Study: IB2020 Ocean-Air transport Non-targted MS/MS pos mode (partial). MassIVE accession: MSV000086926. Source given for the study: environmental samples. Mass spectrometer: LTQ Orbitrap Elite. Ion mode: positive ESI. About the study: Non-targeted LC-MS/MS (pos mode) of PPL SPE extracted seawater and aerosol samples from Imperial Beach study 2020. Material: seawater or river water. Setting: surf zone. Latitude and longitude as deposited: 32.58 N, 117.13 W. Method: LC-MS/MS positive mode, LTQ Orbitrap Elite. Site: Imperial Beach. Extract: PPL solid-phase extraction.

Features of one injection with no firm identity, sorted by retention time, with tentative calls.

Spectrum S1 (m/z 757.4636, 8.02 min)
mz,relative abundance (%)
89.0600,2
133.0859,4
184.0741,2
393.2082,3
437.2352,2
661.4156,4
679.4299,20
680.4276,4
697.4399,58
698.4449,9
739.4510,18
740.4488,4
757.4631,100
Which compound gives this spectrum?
Tentative composition C42H65N2O10+. A better scan would help confirm this.
Annotated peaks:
- 757.4631 C42H65N2O10+ precursor
- 739.4510 C42H63N2O9+ (loss of H2O)
- 697.4399 C40H61N2O8+ (loss of C2H4O2)
- 679.4299 C40H59N2O7+ (loss of C2H6O3)
- 437.2352 C20H37O10+
- 184.0741 C12H10NO+

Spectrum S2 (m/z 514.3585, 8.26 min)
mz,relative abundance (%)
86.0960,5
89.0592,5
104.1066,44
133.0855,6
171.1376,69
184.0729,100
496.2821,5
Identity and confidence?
Small ions: 171.1376 C10H19O2+, 104.1066 C5H14NO+, 89.0592 C4H9O2+. No confident formula. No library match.

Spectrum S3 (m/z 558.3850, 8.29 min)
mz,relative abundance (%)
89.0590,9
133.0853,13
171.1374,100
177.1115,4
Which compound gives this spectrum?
Likely CCCCCCCC(=O)OCCOCCOCCOCCOCCOCCOCCOCCOCCO (C26H52O11, [M+NH4]+). Class: Fatty Acyls.
Chance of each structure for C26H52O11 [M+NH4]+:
- CCCCCCCC(=O)OCCOCCOCCOCCOCCOCCOCCOCCOCCO (0.73)
- CCCCC(CC)C(=O)OCCOCCOCCOCCOCCOCCOCCOCCOCCO (0.05)
- other (0.22)
Annotated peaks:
- 171.1374 C10H19O2+
- 89.0590 C4H9O2+

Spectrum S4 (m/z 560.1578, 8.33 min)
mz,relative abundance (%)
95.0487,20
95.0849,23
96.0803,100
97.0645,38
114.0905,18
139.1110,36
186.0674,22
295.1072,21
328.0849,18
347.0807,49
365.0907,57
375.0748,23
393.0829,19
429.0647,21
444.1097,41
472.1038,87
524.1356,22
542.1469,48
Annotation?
Mass differences fit H2O to 542.1469, 2 H2O to 524.1356. Tentative formulas, best first: C27H30NO10S+ (score 0.81, explains 100%). If C27H30NO10S+: fragments: 542.1469 C27H28NO9S+, 524.1356 C27H26NO8S+, 472.1038 C23H22NO8S+, 444.1097 C22H22NO7S+, 393.0829 C15H21O10S+, 328.0849 C14H18NO6S+, 139.1110 C9H15O+, 114.0905 C6H12NO+, 97.0645 C6H9O+, 96.0803 C6H10N+, 95.0849 C7H11+, 95.0487 C6H7O+. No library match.

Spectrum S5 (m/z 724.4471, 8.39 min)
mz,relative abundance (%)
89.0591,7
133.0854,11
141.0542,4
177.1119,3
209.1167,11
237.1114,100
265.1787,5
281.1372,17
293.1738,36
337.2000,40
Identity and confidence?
Tentative formulas, best first: C35H66NO14+ (score 0.76, explains 98%). If right, neutral C35H62O14, [M+NH4]+. If C35H66NO14+: fragments: 337.2000 C19H29O5+, 293.1738 C17H25O4+, 281.1372 C15H21O5+, 265.1787 C16H25O3+, 237.1114 C13H17O4+, 209.1167 C12H17O3+, 141.0542 C7H9O3+, 89.0591 C4H9O2+. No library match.

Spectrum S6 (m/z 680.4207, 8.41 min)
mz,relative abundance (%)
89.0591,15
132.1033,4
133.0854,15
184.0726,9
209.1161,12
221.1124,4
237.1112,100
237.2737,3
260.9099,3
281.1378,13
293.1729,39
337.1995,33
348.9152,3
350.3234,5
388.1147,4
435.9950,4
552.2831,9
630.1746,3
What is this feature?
Tentative formulas, best first: C33H62NO13+ (score 0.67, explains 65%). If right, neutral C33H58O13, [M+NH4]+. If C33H62NO13+: peaks explained: 337.1995 C19H29O5+, 293.1729 C17H25O4+, 281.1378 C15H21O5+, 237.1112 C13H17O4+, 209.1161 C12H17O3+, 89.0591 C4H9O2+. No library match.

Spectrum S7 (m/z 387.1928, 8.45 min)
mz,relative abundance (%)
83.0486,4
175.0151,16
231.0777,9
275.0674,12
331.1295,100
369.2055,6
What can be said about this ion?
Mass differences fit C4H8 to 331.1295. Tentative formulas, best first: C24H28NaO3+ (score 0.11, explains 79%). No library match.

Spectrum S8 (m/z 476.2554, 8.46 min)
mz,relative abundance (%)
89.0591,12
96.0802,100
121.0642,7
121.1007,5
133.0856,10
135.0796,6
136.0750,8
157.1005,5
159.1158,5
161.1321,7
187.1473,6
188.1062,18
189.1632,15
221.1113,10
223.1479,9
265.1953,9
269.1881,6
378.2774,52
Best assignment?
Mass differences fit H3PO4 to 378.2774. Small ions: 161.1321 C12H17+, 136.0750 C8H10NO+, 135.0796 C9H11O+, 121.0642 C8H9O+, 96.0802 C6H10N+, 89.0591 C4H9O2+. Tentative formulas, best first: C26H39NO5P+ (score 0.48, explains 92%). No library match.

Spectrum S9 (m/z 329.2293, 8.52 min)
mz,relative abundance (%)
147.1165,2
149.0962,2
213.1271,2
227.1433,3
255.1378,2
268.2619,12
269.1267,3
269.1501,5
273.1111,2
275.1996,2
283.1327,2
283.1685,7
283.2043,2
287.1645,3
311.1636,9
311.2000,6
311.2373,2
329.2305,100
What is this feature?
Composition C16H34NaO5+; not identified further. This ion alone may not settle the call.

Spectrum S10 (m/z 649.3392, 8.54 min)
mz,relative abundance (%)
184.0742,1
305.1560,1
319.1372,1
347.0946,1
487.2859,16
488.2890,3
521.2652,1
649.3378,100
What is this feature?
Ion C29H54NaO14+, likely [M+Na]+ of C29H54O14; structure open.
Annotated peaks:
- 649.3378 C29H54NaO14+ precursor
- 487.2859 C23H44NaO9+
- 347.0946 C12H20NaO10+
- 319.1372 C14H23O8+
- 305.1560 C12H26NaO7+

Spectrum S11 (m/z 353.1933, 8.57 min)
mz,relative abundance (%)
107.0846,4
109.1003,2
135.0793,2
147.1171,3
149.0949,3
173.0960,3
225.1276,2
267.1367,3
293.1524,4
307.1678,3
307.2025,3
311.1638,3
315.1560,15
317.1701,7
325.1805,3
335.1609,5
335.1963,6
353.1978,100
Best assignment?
Mass differences fit 2 H2O to 317.1701. Small ions: 109.1003 C8H13+, 107.0846 C8H11+. No confident formula. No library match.

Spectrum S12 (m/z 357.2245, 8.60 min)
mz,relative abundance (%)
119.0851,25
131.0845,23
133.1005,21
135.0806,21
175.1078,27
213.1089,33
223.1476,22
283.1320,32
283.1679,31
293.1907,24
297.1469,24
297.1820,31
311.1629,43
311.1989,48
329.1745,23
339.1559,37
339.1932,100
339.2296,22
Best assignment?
Composition C17H34NaO6+; not identified further. This ion alone may not settle the call.

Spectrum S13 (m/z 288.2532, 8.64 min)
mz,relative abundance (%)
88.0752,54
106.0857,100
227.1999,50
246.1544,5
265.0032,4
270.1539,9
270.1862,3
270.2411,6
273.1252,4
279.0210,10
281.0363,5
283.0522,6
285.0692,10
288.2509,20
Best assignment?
Likely Lauryl diethanolamide, CCCCCCCCCCCC(=O)N(CCO)CCO or a close isomer (C16H33NO3, [M+H]+). Class: Fatty Acyls. A better scan would help confirm this.
Chance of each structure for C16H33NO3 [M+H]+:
- Lauryl diethanolamide, CCCCCCCCCCCC(=O)N(CCO)CCO (0.39)
- other (0.61)
Annotated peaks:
- 288.2509 C16H34NO3+ precursor
- 270.2411 C16H32NO2+ (loss of H2O)
- 227.1999 C14H27O2+ (loss of C2H7NO)
- 106.0857 C4H12NO2+
- 88.0752 C4H10NO+

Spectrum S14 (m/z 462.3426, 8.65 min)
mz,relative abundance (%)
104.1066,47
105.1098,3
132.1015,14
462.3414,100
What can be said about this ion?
Tentatively LDGCC 14:0, CCCCCCCCCCCCCC(=O)OCC(O)COC(OCC[N+](C)(C)C)C(=O)[O-] or a related isomer (C24H47NO7, [M+H]+).
Chance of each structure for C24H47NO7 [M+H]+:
- LDGCC 14:0, CCCCCCCCCCCCCC(=O)OCC(O)COC(OCC[N+](C)(C)C)C(=O)[O-] (0.63)
- other (0.37)
Annotated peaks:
- 462.3414 C24H48NO7+ precursor
- 132.1015 C6H14NO2+
- 104.1066 C5H14NO+

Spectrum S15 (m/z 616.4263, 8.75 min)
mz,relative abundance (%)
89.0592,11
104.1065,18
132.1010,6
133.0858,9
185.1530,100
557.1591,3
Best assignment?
Tentatively CCCCCCCCC(=O)OCCOCCOCCOCCOCCOCCOCCOCCOCCOCCO (C29H58O12, [M+NH4]+).
Chance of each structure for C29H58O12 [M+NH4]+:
- CCCCCCCCC(=O)OCCOCCOCCOCCOCCOCCOCCOCCOCCOCCO (0.60)
- other (0.40)
Annotated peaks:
- 185.1530 C11H21O2+
- 89.0592 C4H9O2+

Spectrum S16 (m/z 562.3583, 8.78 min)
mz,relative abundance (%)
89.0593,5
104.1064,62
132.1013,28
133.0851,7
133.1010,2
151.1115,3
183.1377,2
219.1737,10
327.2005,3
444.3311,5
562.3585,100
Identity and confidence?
Tentative composition C28H52NO10+. The call may need more than this one scan.
Annotated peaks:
- 562.3585 C28H52NO10+ precursor
- 444.3311 C24H46NO6+
- 327.2005 C14H31O8+
- 219.1737 C15H23O+
- 151.1115 C10H15O+
- 89.0593 C4H9O2+

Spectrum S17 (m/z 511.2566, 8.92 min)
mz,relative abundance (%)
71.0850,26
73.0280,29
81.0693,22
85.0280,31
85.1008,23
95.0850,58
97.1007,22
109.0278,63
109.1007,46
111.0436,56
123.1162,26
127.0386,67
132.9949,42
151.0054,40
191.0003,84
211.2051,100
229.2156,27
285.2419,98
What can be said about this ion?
A weak lead: SQMG 14:0, C23H44O11S, [M+H-H2O]+.
Annotated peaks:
- 285.2419 C17H33O3+
- 229.2156 C14H29O2+
- 211.2051 C14H27O+
- 191.0003 C6H7O5S+
- 151.0054 C4H7O4S+
- 132.9949 C4H5O3S+
- 127.0386 C6H7O3+
- 123.1162 C9H15+
- 111.0436 C6H7O2+
- 109.1007 C8H13+
- 109.0278 C6H5O2+
- 97.1007 C7H13+
- 95.0850 C7H11+
- 85.1008 C6H13+
- 85.0280 C4H5O2+
- 81.0693 C6H9+
- 73.0280 C3H5O2+
- 71.0850 C5H11+

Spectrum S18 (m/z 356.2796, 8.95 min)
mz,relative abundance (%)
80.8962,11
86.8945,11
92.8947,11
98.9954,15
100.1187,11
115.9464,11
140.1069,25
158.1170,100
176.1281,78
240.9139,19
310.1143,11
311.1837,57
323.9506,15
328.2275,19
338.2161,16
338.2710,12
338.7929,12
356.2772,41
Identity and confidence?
Composition C20H38NO4+; not identified further.

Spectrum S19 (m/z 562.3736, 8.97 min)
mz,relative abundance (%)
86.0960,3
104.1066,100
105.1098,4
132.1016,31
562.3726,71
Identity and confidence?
Tentatively LDGCC 22:6, CCC=CCC=CCC=CCC=CCC=CCC=CCCC(=O)OCC(O)COC(OCC[N+](C)(C)C)C(=O)[O-] or a related isomer (C32H51NO7, [M+H]+). Class: Glycerolipids.
Chance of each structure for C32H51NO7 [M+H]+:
- LDGCC 22:6, CCC=CCC=CCC=CCC=CCC=CCC=CCCC(=O)OCC(O)COC(OCC[N+](C)(C)C)C(=O)[O-] (0.66)
- CCC=CCC=CCC=CCC=CCC=CCC=CCCC(=O)OC(CO)COC(OCC[N+](C)(C)C)C(=O)[O-] (in silico) (0.03)
- other (0.31)
Annotated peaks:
- 562.3726 C32H52NO7+ precursor
- 132.1016 C6H14NO2+
- 104.1066 C5H14NO+

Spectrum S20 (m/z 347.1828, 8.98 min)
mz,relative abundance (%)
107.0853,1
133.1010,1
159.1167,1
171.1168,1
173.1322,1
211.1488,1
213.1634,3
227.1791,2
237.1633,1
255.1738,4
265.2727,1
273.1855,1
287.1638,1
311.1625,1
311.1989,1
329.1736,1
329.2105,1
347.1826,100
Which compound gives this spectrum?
Tentative composition C18H28NaO5+.
Annotated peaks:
- 347.1826 C18H28NaO5+ precursor
- 287.1638 C18H23O3+ (loss of H5NaO2)
- 255.1738 C18H23O+ (loss of H5NaO4)
- 227.1791 C17H23+
- 213.1634 C16H21+
- 173.1322 C13H17+
- 171.1168 C13H15+
- 159.1167 C12H15+
- 107.0853 C8H11+

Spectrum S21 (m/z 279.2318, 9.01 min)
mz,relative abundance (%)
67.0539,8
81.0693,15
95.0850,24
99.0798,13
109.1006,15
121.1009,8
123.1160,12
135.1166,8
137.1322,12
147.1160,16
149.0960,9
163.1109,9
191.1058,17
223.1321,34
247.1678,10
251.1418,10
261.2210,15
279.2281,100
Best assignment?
Composition C18H31O2+; not identified further.
Annotated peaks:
- 279.2281 C18H31O2+ precursor
- 261.2210 C18H29O+ (loss of H2O)
- 163.1109 C11H15O+
- 149.0960 C10H13O+
- 147.1160 C11H15+
- 137.1322 C10H17+
- 135.1166 C10H15+
- 123.1160 C9H15+
- 121.1009 C9H13+
- 109.1006 C8H13+
- 99.0798 C6H11O+
- 95.0850 C7H11+
- 81.0693 C6H9+
- 67.0539 C5H7+

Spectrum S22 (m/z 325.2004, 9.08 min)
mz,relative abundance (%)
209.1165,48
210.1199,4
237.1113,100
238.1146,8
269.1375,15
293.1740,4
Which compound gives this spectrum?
Ion C18H29O5+, likely [M+H]+ of C18H28O5; structure open.
Annotated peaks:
- 269.1375 C14H21O5+ (loss of C4H8)
- 237.1113 C13H17O4+ (loss of C5H12O)
- 209.1165 C12H17O3+

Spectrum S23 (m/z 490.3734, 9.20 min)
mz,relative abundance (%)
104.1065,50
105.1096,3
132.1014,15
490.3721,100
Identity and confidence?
Likely LDGCC 16:0, CCCCCCCCCCCCCCCC(=O)OCC(O)COC(OCC[N+](C)(C)C)C(=O)[O-] or a close isomer (C26H51NO7, [M+H]+).
Chance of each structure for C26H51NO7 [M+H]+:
- LDGCC 16:0, CCCCCCCCCCCCCCCC(=O)OCC(O)COC(OCC[N+](C)(C)C)C(=O)[O-] (0.84)
- other (0.16)
Annotated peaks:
- 490.3721 C26H52NO7+ precursor
- 132.1014 C6H14NO2+
- 104.1065 C5H14NO+

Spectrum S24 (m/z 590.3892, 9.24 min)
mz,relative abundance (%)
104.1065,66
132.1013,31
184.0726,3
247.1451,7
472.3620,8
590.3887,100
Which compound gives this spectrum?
Small ions: 132.1013 C6H14NO2+, 104.1065 C5H14NO+. Tentative formulas, best first: C30H56NO10+ (score 0.71, explains 73%). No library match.

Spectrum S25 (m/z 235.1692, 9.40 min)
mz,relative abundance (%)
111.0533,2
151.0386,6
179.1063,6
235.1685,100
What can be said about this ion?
Composition C15H23O2+; not identified further. A better scan would help confirm this.
